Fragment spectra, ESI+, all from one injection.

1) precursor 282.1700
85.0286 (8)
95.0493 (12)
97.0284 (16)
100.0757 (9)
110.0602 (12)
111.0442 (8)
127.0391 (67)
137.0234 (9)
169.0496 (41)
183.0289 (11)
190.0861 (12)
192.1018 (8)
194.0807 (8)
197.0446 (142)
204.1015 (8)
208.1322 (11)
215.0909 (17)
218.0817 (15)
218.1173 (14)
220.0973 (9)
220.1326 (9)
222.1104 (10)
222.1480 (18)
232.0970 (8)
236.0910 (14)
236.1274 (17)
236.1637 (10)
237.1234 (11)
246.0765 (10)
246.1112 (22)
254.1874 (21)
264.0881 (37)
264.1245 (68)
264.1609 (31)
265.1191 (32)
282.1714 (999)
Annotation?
Ion formula C15H24NO4+; adduct and structure open. It comes off at 2.3 min.

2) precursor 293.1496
81.0337 (18) <C5H5O+>
83.0493 (23) <C5H7O+>
85.0285 (38) <C4H5O2+>
85.0650 (15) <C5H9O+>
87.0442 (38) <C4H7O2+>
95.0492 (21) <C6H7O+>
97.0285 (19) <C5H5O2+>
97.0649 (13) <C6H9O+>
99.0441 (29) <C5H7O2+>
101.0598 (22) <C5H9O2+>
108.0808 (13) <C7H10N+>
109.0650 (18) <C7H9O+>
110.0601 (13) <C6H8NO+>
111.0441 (35) <C6H7O2+>
113.0598 (26) <C6H9O2+>
123.0440 (13) <C7H7O2+>
125.0598 (16) <C7H9O2+>
127.0390 (27) <C6H7O3+>
135.0918 (13) <C8H11N2+>
136.0758 (19) <C8H10NO+>
137.0600 (15) <C8H9O2+>
139.0391 (45) <C7H7O3+>
155.0338 (13) <C7H7O4+>
165.0547 (21) <C9H9O3+>
169.0496 (41) <C8H9O4+>
247.1079 (25) <C13H15N2O3+>
247.1464 (24)
257.1302 (15)
261.1225 (21)
263.1401 (13) <C14H19N2O3+>
275.1035 (45)
275.1393 (118) <C15H19N2O3+>
276.0863 (14)
276.1214 (17)
276.2324 (32)
293.1508 (999) <C15H21N2O4+ precursor>
Best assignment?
Ion formula probably C15H21N2O4+. It comes off at 2.3 min.

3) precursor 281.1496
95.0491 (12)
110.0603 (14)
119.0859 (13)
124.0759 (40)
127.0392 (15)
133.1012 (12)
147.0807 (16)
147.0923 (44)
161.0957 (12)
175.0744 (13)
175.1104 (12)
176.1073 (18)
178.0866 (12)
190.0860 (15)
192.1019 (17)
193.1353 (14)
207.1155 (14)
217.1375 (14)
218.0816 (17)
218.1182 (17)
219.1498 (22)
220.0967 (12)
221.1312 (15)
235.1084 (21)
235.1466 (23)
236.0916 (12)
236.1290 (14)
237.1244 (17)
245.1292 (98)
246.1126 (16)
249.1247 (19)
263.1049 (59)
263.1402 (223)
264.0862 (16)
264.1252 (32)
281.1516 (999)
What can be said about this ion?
Mass differences fit H2O to 263.1402, 2 H2O to 245.1292. Ranked ion formulas (unconfirmed): C14H21N2O4+, score 0.94. Top candidate: [M+H]+ of C14H20N2O4. Under C14H21N2O4+: fragments: 263.1402 C14H19N2O3+, 246.1126 C14H16NO3+, 245.1292 C14H17N2O2+, 237.1244 C12H17N2O3+, 236.1290 C13H18NO3+, 236.0916 C12H14NO4+, 235.1084 C12H15N2O3+, 220.0967 C12H14NO3+, 219.1498 C13H19N2O+, 218.1182 C13H16NO2+, 218.0816 C12H12NO3+, 192.1019 C11H14NO2+, 190.0860 C11H12NO2+, 178.0866 C10H12NO2+, 176.1073 C11H14NO+, 161.0957 C11H13O+, 147.0923 C9H11N2+, 147.0807 C10H11O+, 133.1012 C10H13+, 127.0392 C6H7O3+, 124.0759 C7H10NO+, 119.0859 C9H11+, 110.0603 C6H8NO+, 95.0491 C6H7O+. It comes off at 2.3 min.

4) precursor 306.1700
83.0493 (16) <C5H7O+>
84.0446 (9) <C4H6NO+>
95.0491 (16) <C6H7O+>
96.0808 (25) <C6H10N+>
97.0284 (10) <C5H5O2+>
98.0600 (16) <C5H8NO+>
99.0439 (11) <C5H7O2+>
109.0651 (14) <C7H9O+>
110.0603 (10) <C6H8NO+>
111.0441 (14) <C6H7O2+>
126.0551 (16) <C6H8NO2+>
127.0391 (9) <C6H7O3+>
137.0598 (9) <C8H9O2+>
141.0543 (10) <C7H9O3+>
151.0756 (11) <C9H11O2+>
168.0651 (10) <C8H10NO3+>
179.0696 (15) <C10H11O3+>
197.0808 (13) <C10H13O4+>
207.0647 (16) <C11H11O4+>
207.1006 (12)
225.0764 (25)
235.0967 (14) <C13H15O4+>
243.0866 (18)
246.1486 (11) <C15H20NO2+>
253.0717 (19)
253.1073 (25)
271.0813 (33)
271.1166 (23)
274.1484 (22)
288.0889 (9)
288.1259 (32)
288.1609 (33)
288.1968 (13)
289.0878 (15)
289.1216 (20)
306.1707 (999) <C17H24NO4+ precursor>
Annotation?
Ion formula C17H24NO4+; adduct and structure open. A better scan would help confirm this. It comes off at 2.4 min.

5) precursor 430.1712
85.0286 (498) <C4H5O2+>
87.0442 (388) <C4H7O2+>
95.0493 (272) <C6H7O+>
97.0286 (652) <C5H5O2+>
99.0442 (647) <C5H7O2+>
101.0599 (265) <C5H9O2+>
111.0441 (783) <C6H7O2+>
127.0391 (847) <C6H7O3+>
141.0546 (574) <C7H9O3+>
155.0341 (801) <C7H7O4+>
155.0703 (345) <C8H11O3+>
159.0654 (454) <C7H11O4+>
169.0497 (604) <C8H9O4+>
173.0810 (515) <C8H13O4+>
187.0602 (366) <C8H11O5+>
243.1025 (263)
259.0965 (266)
271.0968 (279) <C16H15O4+>
285.1124 (328) <C17H17O4+>
303.0865 (399) <C16H15O6+>
303.1229 (403) <C17H19O5+>
313.1071 (402) <C18H17O5+>
321.0983 (297)
331.0815 (469) <C17H15O7+>
331.1181 (761) <C18H19O6+>
349.0918 (779) <C17H17O8+>
349.1288 (676) <C18H21O7+>
359.1131 (572) <C19H19O7+>
367.1032 (526) <C17H19O9+>
367.1411 (260)
377.0862 (779)
377.1244 (869) <C19H21O8+>
395.0974 (999)
395.1357 (775)
413.1084 (433)
413.1575 (340)
Which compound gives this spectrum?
Likely formula C19H24O10 ([M+NH4]+, ion C19H28NO10+). It comes off at 2.4 min.

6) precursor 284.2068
85.0286 (34)
87.0442 (96) <C4H7O2+>
89.0598 (806) <C4H9O2+>
97.0285 (38)
100.0758 (70)
103.0391 (189) <C4H7O3+>
103.0754 (65) <C5H11O2+>
111.0440 (34)
115.0390 (29)
117.0911 (116) <C6H13O2+>
119.0704 (32)
133.0860 (548) <C6H13O3+>
135.1016 (727) <C6H15O3+>
141.1022 (49)
147.0654 (34)
151.0964 (60) <C6H15O4+>
176.1071 (28)
177.1125 (86)
178.0856 (32)
185.1286 (110)
192.1007 (29)
195.1240 (41)
206.0806 (30)
220.0965 (72)
221.1020 (90)
224.0906 (32)
238.1063 (61)
239.1493 (999) <C10H23O6+>
248.0918 (54)
248.1282 (44)
266.0665 (29)
266.1032 (125)
266.1404 (93)
266.1758 (121)
267.0871 (29)
267.1346 (63)
Identity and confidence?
Likely formula C12H26O6 ([M+NH4]+, ion C12H30NO6+). It comes off at 2.4 min.
Structure candidates for C12H26O6 [M+NH4]+, most likely first: 3,6,9,12,15-Pentaoxaheptadecan-1-ol, CCOCCOCCOCCOCCOCCO: 0.41 | none of these: 0.59

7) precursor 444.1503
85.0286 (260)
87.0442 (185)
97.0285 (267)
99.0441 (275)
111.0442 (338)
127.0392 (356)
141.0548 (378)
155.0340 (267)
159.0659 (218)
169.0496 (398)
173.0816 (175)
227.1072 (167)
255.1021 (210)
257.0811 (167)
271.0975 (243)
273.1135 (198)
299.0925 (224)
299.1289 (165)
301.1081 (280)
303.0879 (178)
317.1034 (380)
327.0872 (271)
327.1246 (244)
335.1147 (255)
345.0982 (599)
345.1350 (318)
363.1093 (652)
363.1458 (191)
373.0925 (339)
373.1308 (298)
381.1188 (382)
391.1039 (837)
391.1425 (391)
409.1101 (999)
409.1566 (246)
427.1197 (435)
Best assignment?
Likely formula C19H22O11 ([M+NH4]+, ion C19H26NO11+). It comes off at 2.5 min.

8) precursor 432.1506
95.0492 (162) <C6H7O+>
201.0911 (211) <C13H13O2+>
215.1072 (215) <C14H15O2+>
217.0857 (192) <C13H13O3+>
219.1011 (161) <C13H15O3+>
231.1014 (173) <C14H15O3+>
243.1013 (212) <C15H15O3+>
245.0807 (204)
245.1171 (180) <C15H17O3+>
259.0968 (232) <C15H15O4+>
261.1132 (179) <C15H17O4+>
271.0968 (182) <C16H15O4+>
273.0755 (195) <C15H13O5+>
273.1124 (166) <C16H17O4+>
287.0917 (357) <C16H15O5+>
289.1074 (273) <C16H17O5+>
291.0868 (220) <C15H15O6+>
305.1024 (403) <C16H17O6+>
315.0864 (284) <C17H15O6+>
315.1232 (231)
319.0816 (169) <C16H15O7+>
323.1131 (206) <C16H19O7+>
333.0971 (692) <C17H17O7+>
333.1338 (326)
337.0919 (224) <C16H17O8+>
343.1184 (191)
351.1076 (807) <C17H19O8+>
351.1452 (183)
361.0912 (447) <C18H17O8+>
361.1288 (438)
369.1182 (428) <C17H21O9+>
379.1024 (955) <C18H19O9+>
379.1403 (445)
397.1105 (999)
397.1503 (230)
415.1196 (361)
Annotation?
Likely formula C18H22O11 ([M+NH4]+, ion C18H26NO11+). It comes off at 2.5 min.

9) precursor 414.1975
83.0494 (103) <C5H7O+>
85.0286 (145) <C4H5O2+>
85.0650 (93) <C5H9O+>
87.0442 (119) <C4H7O2+>
97.0285 (100) <C5H5O2+>
97.0649 (132) <C6H9O+>
99.0442 (412) <C5H7O2+>
101.0598 (999) <C5H9O2+>
111.0441 (191) <C6H7O2+>
114.0916 (135)
115.0754 (83) <C6H11O2+>
125.0599 (191) <C7H9O2+>
127.0391 (142) <C6H7O3+>
129.0549 (83) <C6H9O3+>
129.0911 (400) <C7H13O2+>
141.0548 (72) <C7H9O3+>
143.0704 (190) <C7H11O3+>
155.0340 (97) <C7H7O4+>
157.0863 (271) <C8H13O3+>
169.0498 (144) <C8H9O4+>
175.0967 (206) <C8H15O4+>
243.1019 (81)
269.1168 (66)
287.0921 (87)
315.0871 (101)
315.1232 (110)
333.0981 (192)
333.1349 (112)
343.1188 (104)
351.1093 (133)
361.0926 (178)
361.1295 (165)
379.1041 (304)
379.1419 (170)
397.1089 (205)
397.1573 (77)
Best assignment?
Ion formula probably C16H32NO11+. It comes off at 2.5 min.

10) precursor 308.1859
82.0653 (12) <C5H8N+>
83.0493 (22) <C5H7O+>
84.0446 (13) <C4H6NO+>
95.0492 (12) <C6H7O+>
97.0287 (14) <C5H5O2+>
97.0651 (12) <C6H9O+>
98.0600 (12) <C5H8NO+>
99.0440 (16) <C5H7O2+>
100.0756 (12) <C5H10NO+>
101.0598 (50) <C5H9O2+>
110.0601 (44) <C6H8NO+>
111.0440 (27) <C6H7O2+>
114.0914 (41) <C6H12NO+>
124.0761 (12) <C7H10NO+>
126.0550 (13) <C6H8NO2+>
128.0706 (76) <C6H10NO2+>
152.0704 (13) <C8H10NO2+>
156.0657 (11) <C7H10NO3+>
170.0817 (18) <C8H12NO3+>
234.1109 (12)
244.0962 (13)
246.1121 (15) <C14H16NO3+>
255.1225 (19)
258.0966 (70)
262.1053 (20)
263.1396 (15)
272.0907 (12)
272.1291 (16)
276.1063 (21)
276.1444 (18)
290.1044 (44)
290.1411 (41)
290.1764 (25)
291.1001 (11)
291.1337 (71)
308.1859 (999) <C17H26NO4+ precursor>
Best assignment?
Ion formula probably C17H26NO4+. Another ion of the same compound would help confirm this. It comes off at 2.6 min.

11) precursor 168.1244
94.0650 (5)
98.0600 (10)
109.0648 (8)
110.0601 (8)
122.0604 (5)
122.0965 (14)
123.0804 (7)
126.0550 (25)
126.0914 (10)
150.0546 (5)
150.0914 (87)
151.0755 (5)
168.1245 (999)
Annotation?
Fragments with one fitting formula: 126.0914 C7H12NO+, 123.0804 C8H11O+, 122.0965 C8H12N+, 110.0601 C6H8NO+, 109.0648 C7H9O+, 98.0600 C5H8NO+, 94.0650 C6H8N+. It comes off at 2.6 min.

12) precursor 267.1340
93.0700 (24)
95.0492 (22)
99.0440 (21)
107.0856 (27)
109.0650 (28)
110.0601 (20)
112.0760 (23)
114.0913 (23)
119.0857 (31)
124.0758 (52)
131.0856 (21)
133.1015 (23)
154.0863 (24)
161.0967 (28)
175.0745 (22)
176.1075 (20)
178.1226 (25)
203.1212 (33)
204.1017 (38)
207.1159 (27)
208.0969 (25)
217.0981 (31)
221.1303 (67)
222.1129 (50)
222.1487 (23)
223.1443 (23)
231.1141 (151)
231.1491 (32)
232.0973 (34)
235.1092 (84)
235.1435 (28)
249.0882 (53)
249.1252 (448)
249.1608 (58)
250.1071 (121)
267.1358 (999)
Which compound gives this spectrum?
Mass differences fit NH3 to 250.1071, 2 H2O to 231.1141, CH3NO to 222.1129. Fragments with one fitting formula: 154.0863 C8H12NO2+, 133.1015 C10H13+, 124.0758 C7H10NO+, 119.0857 C9H11+, 114.0913 C6H12NO+, 112.0760 C6H10NO+, 109.0650 C7H9O+, 107.0856 C8H11+, 93.0700 C7H9+. It comes off at 2.7 min.

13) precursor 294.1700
83.0494 (11) <C5H7O+>
93.0701 (10) <C7H9+>
95.0491 (12) <C6H7O+>
96.0808 (33) <C6H10N+>
98.9843 (30)
99.0441 (11) <C5H7O2+>
101.0598 (15) <C5H9O2+>
107.0855 (12) <C8H11+>
111.0441 (11) <C6H7O2+>
115.0753 (15) <C6H11O2+>
127.0390 (20) <C6H7O3+>
133.1011 (16) <C10H13+>
161.0959 (13) <C11H13O+>
165.0913 (12) <C10H13O2+>
179.1067 (83) <C11H15O2+>
202.1229 (11) <C13H16NO+>
216.1022 (15) <C13H14NO2+>
230.1194 (16)
230.1541 (27) <C15H20NO+>
232.1330 (16) <C14H18NO2+>
234.1111 (9)
234.1499 (12) <C14H20NO2+>
248.0900 (10)
248.1273 (18)
248.1652 (24) <C15H22NO2+>
249.1244 (10)
258.1133 (25)
262.1052 (12)
276.0881 (23)
276.1241 (84)
276.1602 (66) <C16H22NO3+>
276.1961 (11)
277.0839 (13)
277.1187 (23)
277.1552 (9)
294.1707 (999) <C16H24NO4+ precursor>
Annotation?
Ion formula C16H24NO4+; adduct and structure open. It comes off at 2.8 min.

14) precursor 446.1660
100.1122 (622)
111.0441 (142) <C6H7O2+>
188.0924 (153) <C8H14NO4+>
209.1648 (272)
227.1757 (999)
229.0860 (126) <C14H13O3+>
231.1017 (119) <C14H15O3+>
257.1176 (126) <C16H17O3+>
259.0963 (150)
273.1132 (152) <C16H17O4+>
283.0973 (112) <C17H15O4+>
285.1134 (139) <C17H17O4+>
287.0926 (149) <C16H15O5+>
301.1082 (187) <C17H17O5+>
303.1240 (111)
305.1035 (156)
319.1183 (214) <C17H19O6+>
329.1032 (286) <C18H17O6+>
329.1401 (124)
333.0980 (149) <C17H17O7+>
337.1305 (114)
347.0758 (125) <C17H15O8+>
347.1138 (450) <C18H19O7+>
351.1089 (115)
365.0865 (199) <C17H17O9+>
365.1248 (429)
375.1079 (336) <C19H19O8+>
375.1460 (191)
383.0971 (108) <C17H19O10+>
383.1375 (194)
393.0793 (127)
393.1195 (622) <C19H21O9+>
393.1567 (109)
411.0894 (195)
411.1302 (514)
429.1417 (163)
Identity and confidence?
Ion formula C19H28NO11+; adduct and structure open. It comes off at 2.8 min.

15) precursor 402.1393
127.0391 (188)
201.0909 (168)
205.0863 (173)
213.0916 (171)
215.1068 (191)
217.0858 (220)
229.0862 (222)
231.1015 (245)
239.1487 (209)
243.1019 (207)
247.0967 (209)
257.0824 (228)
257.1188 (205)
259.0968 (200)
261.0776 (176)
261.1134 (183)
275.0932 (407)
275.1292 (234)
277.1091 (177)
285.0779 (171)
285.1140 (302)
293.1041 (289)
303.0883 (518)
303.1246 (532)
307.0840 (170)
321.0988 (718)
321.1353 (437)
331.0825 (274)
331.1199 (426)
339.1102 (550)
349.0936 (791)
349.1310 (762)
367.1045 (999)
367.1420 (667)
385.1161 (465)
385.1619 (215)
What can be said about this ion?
Ion formula C17H24NO10+; adduct and structure open. A better scan would help confirm this. It comes off at 2.8 min.

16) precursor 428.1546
83.0494 (151) <C5H7O+>
85.0286 (137) <C4H5O2+>
87.0441 (146) <C4H7O2+>
97.0285 (153) <C5H5O2+>
99.0441 (218) <C5H7O2+>
101.0598 (301) <C5H9O2+>
111.0442 (216) <C6H7O2+>
143.0704 (160) <C7H11O3+>
155.0341 (135) <C7H7O4+>
169.0500 (160) <C8H9O4+>
227.1072 (143) <C15H15O2+>
227.1754 (180)
255.1023 (195) <C16H15O3+>
257.1173 (162) <C16H17O3+>
273.1128 (180) <C16H17O4+>
283.0970 (190) <C17H15O4+>
283.1330 (132) <C18H19O3+>
285.1123 (234) <C17H17O4+>
287.0916 (150) <C16H15O5+>
301.1073 (297) <C17H17O5+>
303.1237 (136) <C17H19O5+>
311.1282 (196)
319.1184 (216) <C17H19O6+>
329.1018 (424) <C18H17O6+>
329.1390 (253)
333.0983 (139)
347.1132 (645) <C18H19O7+>
347.1500 (164)
357.0972 (246) <C19H17O7+>
357.1344 (220)
365.1239 (427) <C18H21O8+>
375.1081 (701) <C19H19O8+>
375.1459 (327)
393.1165 (999)
410.1412 (153)
411.1287 (654) <C19H23O10+>
Best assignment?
Likely formula C19H22O10 ([M+NH4]+, ion C19H26NO10+). It comes off at 2.9 min.

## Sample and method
Source given for the study: environmental samples
Mass spectrometer: Q Exactive
Study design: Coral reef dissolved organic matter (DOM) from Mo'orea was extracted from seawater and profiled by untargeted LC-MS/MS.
Method: Q Exactive LC-MS/MS, PPL extract
Material: seawater DOM (PPL extract)
Setting: coral reef, Mo'orea
Project: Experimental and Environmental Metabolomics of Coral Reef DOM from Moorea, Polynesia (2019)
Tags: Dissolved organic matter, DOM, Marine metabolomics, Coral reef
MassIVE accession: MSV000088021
